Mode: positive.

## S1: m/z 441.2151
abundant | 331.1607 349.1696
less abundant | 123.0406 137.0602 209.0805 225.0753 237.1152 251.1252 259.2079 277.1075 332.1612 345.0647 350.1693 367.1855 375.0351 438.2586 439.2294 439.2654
Formula: undetermined. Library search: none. Retention time: 5.0 min.

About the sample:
Source: Ceratotherium simum simum
MS platform: maXis
Study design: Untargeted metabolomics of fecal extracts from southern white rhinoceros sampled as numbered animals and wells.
This injection: method: C18 RP-UHPLC, positive mode, Bruker maXis Impact; material: feces; extract: methanol
Data set: SD Zoo - TheWilds - Maxis
